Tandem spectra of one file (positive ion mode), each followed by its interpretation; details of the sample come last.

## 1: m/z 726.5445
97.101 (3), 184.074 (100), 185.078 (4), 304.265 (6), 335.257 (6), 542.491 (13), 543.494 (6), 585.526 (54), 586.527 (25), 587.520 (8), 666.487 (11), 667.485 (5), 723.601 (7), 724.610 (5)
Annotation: Ion formula probably C41H77NO7P+. Likely class: Glycerophospholipids. Retention time: 574 s.
Peak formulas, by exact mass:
666.487: C38H69NO6P+
587.520: C35H72O4P+
585.526: C39H69O3+
304.265: C20H34NO+
184.074: C5H15NO4P+

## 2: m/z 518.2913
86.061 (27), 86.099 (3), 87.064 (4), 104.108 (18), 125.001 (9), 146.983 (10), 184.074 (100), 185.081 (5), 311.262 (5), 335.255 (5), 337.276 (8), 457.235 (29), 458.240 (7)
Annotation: Low-mass fragments fit 104.108 C5H14NO+, 86.061 C4H8NO+. Possible markers: 104.108 (choline). Retention time: 398 s.

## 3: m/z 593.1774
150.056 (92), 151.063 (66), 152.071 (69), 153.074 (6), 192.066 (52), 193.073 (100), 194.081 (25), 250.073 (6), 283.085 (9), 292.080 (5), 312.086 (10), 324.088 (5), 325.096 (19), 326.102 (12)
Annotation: Candidate ion formulas, none certain: C30H29N2O11+ 0.09. Retention time: 291 s.

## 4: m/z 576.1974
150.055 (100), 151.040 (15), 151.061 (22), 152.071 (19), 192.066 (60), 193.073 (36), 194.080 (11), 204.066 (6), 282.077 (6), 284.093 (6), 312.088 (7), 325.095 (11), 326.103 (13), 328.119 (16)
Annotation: [M+H]+ of C30H29N3O9; a weak lead is CC(=O)NC=Cc1ccc2c(c1)OC(c1ccc3c(c1)OC(c1ccc(O)c(O)c1)C(NC(C)=O)O3)C(NC(C)=O)O2 or something close to it. Likely class: Benzodioxanes. Retention time: 274 s.
Peak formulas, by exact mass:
328.119: C18H18NO5+
326.103: C18H16NO5+
325.095: C15H17O8+
312.088: C17H14NO5+
284.093: C16H14NO4+
282.077: C16H12NO4+
204.066: C11H10NO3+
193.073: C10H11NO3+•
192.066: C10H10NO3+
152.071: C8H10NO2+
151.040: C8H7O3+
150.055: C8H8NO2+
Possible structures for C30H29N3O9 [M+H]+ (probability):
CC(=O)NC=Cc1ccc2c(c1)OC(c1ccc3c(c1)OC(c1ccc(O)c(O)c1)C(NC(C)=O)O3)C(NC(C)=O)O2 0.37
CC(=O)NC=Cc1ccc2c(c1)OC(NC(C)=O)C(c1ccc3c(c1)OC(NC(C)=O)C(c1ccc(O)c(O)c1)O3)O2 (in silico) 0.03
something else 0.60

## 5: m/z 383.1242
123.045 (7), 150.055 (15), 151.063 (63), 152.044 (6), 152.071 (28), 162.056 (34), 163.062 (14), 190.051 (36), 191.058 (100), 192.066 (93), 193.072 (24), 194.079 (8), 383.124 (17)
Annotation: The ion at 192.066 would be the monomer if this is a proton-bound dimer. Candidate ion formulas, none certain: C20H19N2O6+ 0.81. If right, neutral C20H18N2O6, [M+H]+. Under C20H19N2O6+: peaks explained: 192.066 C10H10NO3+, 190.051 C10H8NO3+, 162.056 C9H8NO2+, 152.071 C8H10NO2+, 123.045 C7H7O2+. Retention time: 276 s.

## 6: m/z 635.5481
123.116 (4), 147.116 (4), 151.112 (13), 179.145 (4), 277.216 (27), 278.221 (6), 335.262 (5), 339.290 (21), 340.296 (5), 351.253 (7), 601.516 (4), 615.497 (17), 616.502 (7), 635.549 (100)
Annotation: [M+Na]+ of C40H72N2O2; a weak lead is CCCCCC=CCC=CCCCCCCCC(=O)NCCCCNC(=O)CCCCCCCC=CCC=CCCCCC or something close to it. This ion alone may not settle the call. Retention time: 653 s.
Peak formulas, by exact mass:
635.549: C40H72N2NaO2+ precursor
339.290: C22H38NNa+•
277.216: C16H30NaO2+
179.145: C12H19O+
151.112: C10H15O+

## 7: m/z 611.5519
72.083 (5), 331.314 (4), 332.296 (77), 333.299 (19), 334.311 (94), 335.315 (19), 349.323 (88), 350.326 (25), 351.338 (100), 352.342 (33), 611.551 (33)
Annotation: Candidate ion formulas, none certain: C40H71N2O2+ 0.74. Under C40H71N2O2+: main product ions: 351.338 C22H43N2O+, 349.323 C22H41N2O+, 334.311 C22H40NO+, 332.296 C22H38NO+. Retention time: 627 s.

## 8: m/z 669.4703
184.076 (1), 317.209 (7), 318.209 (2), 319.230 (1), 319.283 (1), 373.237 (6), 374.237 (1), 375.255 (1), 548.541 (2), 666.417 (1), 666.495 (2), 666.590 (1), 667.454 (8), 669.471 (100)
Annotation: Candidate ion formulas, none certain: C36H65N2O9+ 0.18. Retention time: 567 s.

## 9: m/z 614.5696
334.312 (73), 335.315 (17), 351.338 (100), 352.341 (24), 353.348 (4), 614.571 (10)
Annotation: [M+H]+ of C40H72N2O2; a weak lead is CCCCCC=CCC=CCCCCCCCC(=O)NCCCCNC(=O)CCCCCCCC=CCC=CCCCCC or something close to it. What was isolated is the M+1 isotope of that ion. Retention time: 649 s.

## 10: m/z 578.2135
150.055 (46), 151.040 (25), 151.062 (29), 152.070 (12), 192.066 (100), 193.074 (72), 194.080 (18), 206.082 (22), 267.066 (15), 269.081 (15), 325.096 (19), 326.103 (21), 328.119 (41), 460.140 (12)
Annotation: [M+H]+ of C30H31N3O9; a weak lead is CC(=O)NCCc1ccc2c(c1)OC(c1ccc3c(c1)OC(NC(C)=O)C(c1ccc(O)c(O)c1)O3)C(NC(C)=O)O2 or something close to it. Likely class: Benzodioxanes. Retention time: 263 s.
Peak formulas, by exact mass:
328.119: C18H18NO5+
326.103: C18H16NO5+
325.096: C18H15NO5+•
267.066: C16H11O4+
206.082: C11H12NO3+
193.074: C10H11NO3+•
192.066: C10H10NO3+
151.040: C8H7O3+
150.055: C8H8NO2+
Possible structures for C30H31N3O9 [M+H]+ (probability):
CC(=O)NCCc1ccc2c(c1)OC(NC(C)=O)C(c1ccc3c(c1)OC(NC(C)=O)C(c1ccc(O)c(O)c1)O3)O2 0.11
CC(=O)NCCc1ccc2c(c1)OC(c1ccc3c(c1)OC(NC(C)=O)C(c1ccc(O)c(O)c1)O3)C(NC(C)=O)O2 0.11
CC(=O)NCCc1ccc2c(c1)OC(c1ccc3c(c1)OC(c1ccc(O)c(O)c1)C(NC(C)=O)O3)C(NC(C)=O)O2 0.11
CC(=O)NCCc1ccc2c(c1)OC(NC(C)=O)C(c1ccc3c(c1)OC(c1ccc(O)c(O)c1)C(NC(C)=O)O3)O2 0.10
something else 0.57

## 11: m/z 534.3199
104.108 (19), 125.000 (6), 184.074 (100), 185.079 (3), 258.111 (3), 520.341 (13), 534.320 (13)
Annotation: Ion formula probably C26H49NO8P+. Retention time: 362 s.
Peak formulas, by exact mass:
534.320: C26H49NO8P+ precursor
184.074: C5H15NO4P+
125.000: C2H6O4P+
104.108: C5H14NO+

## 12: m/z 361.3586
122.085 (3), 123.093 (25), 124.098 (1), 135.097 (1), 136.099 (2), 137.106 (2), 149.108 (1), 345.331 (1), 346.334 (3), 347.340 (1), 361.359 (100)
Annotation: Ion C24H45N2+, likely [M]+ of C24H45N2; structure open. Retention time: 689 s.
Peak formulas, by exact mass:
361.359: C24H45N2+ precursor
346.334: C23H42N2+•
149.108: C9H13N2+
123.093: C7H11N2+
122.085: C7H10N2+•
Possible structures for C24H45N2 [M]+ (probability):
CCCCCCCCCCCCCCCCC[n+]1ccc(N(C)C)cc1 (in silico) 0.20
something else 0.80

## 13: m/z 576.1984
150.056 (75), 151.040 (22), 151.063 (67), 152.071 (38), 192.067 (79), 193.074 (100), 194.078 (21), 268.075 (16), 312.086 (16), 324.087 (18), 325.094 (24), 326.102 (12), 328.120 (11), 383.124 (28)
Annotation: [M+H]+ of C30H29N3O9; a weak lead is CC(=O)NC=Cc1ccc2c(c1)OC(c1ccc3c(c1)OC(c1ccc(O)c(O)c1)C(NC(C)=O)O3)C(NC(C)=O)O2 or something close to it. Likely class: Benzodioxanes. Retention time: 315 s.
Peak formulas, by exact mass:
383.124: C20H19N2O6+
328.120: C18H18NO5+
325.094: C15H17O8+
324.087: C18H14NO5+
268.075: C16H12O4+•
193.074: C10H11NO3+•
192.067: C10H10NO3+
152.071: C8H10NO2+
151.063: C8H9NO2+•
151.040: C8H7O3+
150.056: C8H8NO2+
Possible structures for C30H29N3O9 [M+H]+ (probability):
CC(=O)NC=Cc1ccc2c(c1)OC(c1ccc3c(c1)OC(c1ccc(O)c(O)c1)C(NC(C)=O)O3)C(NC(C)=O)O2 0.27
CC(=O)NC=Cc1ccc2c(c1)OC(NC(C)=O)C(c1ccc3c(c1)OC(NC(C)=O)C(c1ccc(O)c(O)c1)O3)O2 (in silico) 0.03
something else 0.70

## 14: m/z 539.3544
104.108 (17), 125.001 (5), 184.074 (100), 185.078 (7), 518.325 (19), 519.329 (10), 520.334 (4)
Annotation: Likely the lipid LPC 18:1;O (C26H52NO8P, [M+H]+). What was isolated is the M+1 isotope of that ion. Retention time: 355 s.

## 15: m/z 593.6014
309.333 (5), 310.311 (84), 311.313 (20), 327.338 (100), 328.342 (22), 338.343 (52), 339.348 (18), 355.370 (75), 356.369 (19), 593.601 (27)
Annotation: [M+H]+ of C38H76N2O2; a weak lead is CCCCCCCCCCCCCCCCCC(=O)NCCNC(=O)CCCCCCCCCCCCCCCCC or something close to it. Likely class: Fatty Acyls. Retention time: 768 s.
Peak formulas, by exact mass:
593.601: C38H77N2O2+ precursor
355.370: C22H47N2O+
338.343: C22H44NO+
327.338: C20H43N2O+
310.311: C20H40NO+
Possible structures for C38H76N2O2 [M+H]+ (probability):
CCCCCCCCCCCCCCCCCC(=O)NCCNC(=O)CCCCCCCCCCCCCCCCC 0.59
something else 0.41

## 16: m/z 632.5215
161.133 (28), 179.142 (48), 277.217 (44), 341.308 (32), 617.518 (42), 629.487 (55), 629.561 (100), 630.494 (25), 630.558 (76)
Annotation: Ion formula probably C37H71NNaO5+. This ion alone may not settle the call. Retention time: 676 s.

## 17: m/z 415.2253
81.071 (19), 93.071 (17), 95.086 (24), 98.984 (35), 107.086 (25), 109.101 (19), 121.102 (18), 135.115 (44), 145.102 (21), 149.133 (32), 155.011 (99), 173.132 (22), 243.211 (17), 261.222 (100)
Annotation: Low-mass fragments fit 149.133 C11H17+, 145.102 C11H13+, 121.102 C9H13+, 109.101 C8H13+, 107.086 C8H11+, 95.086 C7H11+, 93.071 C7H9+, 81.071 C6H9+. Retention time: 419 s.

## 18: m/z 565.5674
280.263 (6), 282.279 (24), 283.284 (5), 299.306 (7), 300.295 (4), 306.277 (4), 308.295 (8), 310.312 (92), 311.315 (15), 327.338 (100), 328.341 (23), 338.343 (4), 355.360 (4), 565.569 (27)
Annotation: [M+H]+ of C36H72N2O2; a weak lead is N-[4-(hexadecanoylamino)butyl]hexadecanamide, CCCCCCCCCCCCCCCC(=O)NCCCCNC(=O)CCCCCCCCCCCCCCC or something close to it. Likely class: Fatty Acyls. Retention time: 708 s.
Peak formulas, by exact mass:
565.569: C36H73N2O2+ precursor
338.343: C22H44NO+
327.338: C20H43N2O+
310.312: C20H40NO+
308.295: C20H38NO+
299.306: C18H39N2O+
282.279: C18H36NO+
Possible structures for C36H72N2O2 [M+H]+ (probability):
N-[4-(hexadecanoylamino)butyl]hexadecanamide, CCCCCCCCCCCCCCCC(=O)NCCCCNC(=O)CCCCCCCCCCCCCCC 0.68
N-[2-(hexadecanoylamino)ethyl]octadecanamide, CCCCCCCCCCCCCCCCCC(=O)NCCNC(=O)CCCCCCCCCCCCCCC 0.04
something else 0.28

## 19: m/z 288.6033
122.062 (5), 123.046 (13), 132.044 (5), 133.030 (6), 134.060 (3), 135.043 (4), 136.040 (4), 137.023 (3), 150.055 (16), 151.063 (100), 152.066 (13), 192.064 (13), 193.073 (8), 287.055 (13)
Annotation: Unknown. Retention time: 274 s.

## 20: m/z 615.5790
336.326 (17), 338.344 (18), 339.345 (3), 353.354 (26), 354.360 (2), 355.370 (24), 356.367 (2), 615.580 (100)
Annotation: Ion formula probably C38H76N2NaO2+. This ion alone may not settle the call. Retention time: 770 s.
Peak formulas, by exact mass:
615.580: C38H76N2NaO2+ precursor
355.370: C22H47N2O+
353.354: C22H45N2O+
338.344: C22H44NO+

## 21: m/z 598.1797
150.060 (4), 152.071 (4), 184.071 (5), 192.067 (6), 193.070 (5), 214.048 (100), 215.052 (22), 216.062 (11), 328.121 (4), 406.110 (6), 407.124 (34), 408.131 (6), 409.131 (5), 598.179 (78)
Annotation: Ion C30H29N3NaO9+, likely [M+Na]+ of C30H29N3O9; structure open. Likely class: Benzodioxanes. This ion alone may not settle the call. Retention time: 273 s.
Peak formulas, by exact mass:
598.179: C30H29N3NaO9+ precursor
408.131: C19H22NO9+
216.062: C7H10N3O5+
192.067: C10H10NO3+

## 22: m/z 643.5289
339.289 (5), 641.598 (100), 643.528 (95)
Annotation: Ion formula probably C39H72NaO5+. A better scan would help confirm this. Retention time: 768 s.

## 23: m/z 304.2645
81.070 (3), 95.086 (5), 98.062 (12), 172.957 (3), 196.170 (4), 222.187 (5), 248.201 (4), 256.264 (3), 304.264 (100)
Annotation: Precursor loses C4H8 to 248.201. Low-mass fragments fit 95.086 C7H11+, 81.070 C6H9+. Retention time: 370 s.

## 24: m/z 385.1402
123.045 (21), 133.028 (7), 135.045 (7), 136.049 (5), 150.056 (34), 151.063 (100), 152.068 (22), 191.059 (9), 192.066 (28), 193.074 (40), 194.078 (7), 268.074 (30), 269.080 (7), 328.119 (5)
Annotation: Tentatively N-Acetyldopamine dimer-2, CC(=O)NC=Cc1ccc2c(c1)OC(c1ccc(O)c(O)c1)C(NC(C)=O)O2 (C20H20N2O6, [M+H]+). Retention time: 286 s.
Peak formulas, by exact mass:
328.119: C18H18NO5+
268.074: C16H12O4+•
193.074: C10H11NO3+•
192.066: C10H10NO3+
151.063: C8H9NO2+•
150.056: C8H8NO2+
135.045: C8H7O2+
123.045: C7H7O2+
Possible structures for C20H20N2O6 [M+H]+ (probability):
N-Acetyldopamine dimer-2, CC(=O)NC=Cc1ccc2c(c1)OC(c1ccc(O)c(O)c1)C(NC(C)=O)O2 0.52
something else 0.48

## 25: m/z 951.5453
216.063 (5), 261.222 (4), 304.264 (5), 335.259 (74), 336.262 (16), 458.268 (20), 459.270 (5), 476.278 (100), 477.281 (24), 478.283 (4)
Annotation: Likely the lipid LPE 18:3 (C23H42NO7P, [2M+H]+). This ion alone may not settle the call. Retention time: 388 s.
Peak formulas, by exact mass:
458.268: C23H41NO6P+
335.259: C21H35O3+
304.264: C20H34NO+
261.222: C18H29O+
216.063: C5H15NO6P+

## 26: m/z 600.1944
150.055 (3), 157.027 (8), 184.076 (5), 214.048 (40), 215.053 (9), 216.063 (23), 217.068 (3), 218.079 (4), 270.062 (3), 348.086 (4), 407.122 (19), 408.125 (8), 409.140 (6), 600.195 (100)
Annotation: Ion formula probably C30H31N3NaO9+. Retention time: 262 s.
Peak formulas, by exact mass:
600.195: C30H31N3NaO9+ precursor
407.122: C20H20N2NaO6+
270.062: C11H12NO7+
184.076: C12H10NO+
157.027: C8H6NaO2+
150.055: C8H8NO2+
Possible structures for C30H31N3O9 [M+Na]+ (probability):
CC(=O)NCCc1ccc2c(c1)OC(c1ccc3c(c1)OC(c1ccc(O)c(O)c1)C(NC(C)=O)O3)C(NC(C)=O)O2 0.09
CC(=O)NCCc1ccc2c(c1)OC(NC(C)=O)C(c1ccc3c(c1)OC(NC(C)=O)C(c1ccc(O)c(O)c1)O3)O2 0.07
CC(=O)NCCc1ccc2c(c1)OC(NC(C)=O)C(c1ccc3c(c1)OC(c1ccc(O)c(O)c1)C(NC(C)=O)O3)O2 0.05
CC(=O)NCCc1ccc2c(c1)OC(c1ccc3c(c1)OC(NC(C)=O)C(c1ccc(O)c(O)c1)O3)C(NC(C)=O)O2 0.04
something else 0.75

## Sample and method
Source given for the study: food metagenome
Acquired on: maXis
Study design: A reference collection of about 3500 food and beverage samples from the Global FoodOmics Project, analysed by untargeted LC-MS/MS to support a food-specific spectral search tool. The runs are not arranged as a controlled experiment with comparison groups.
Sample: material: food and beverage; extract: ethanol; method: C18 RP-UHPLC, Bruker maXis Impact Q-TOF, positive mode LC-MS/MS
Project: Global Foodomics dataset 3500
Tags: food
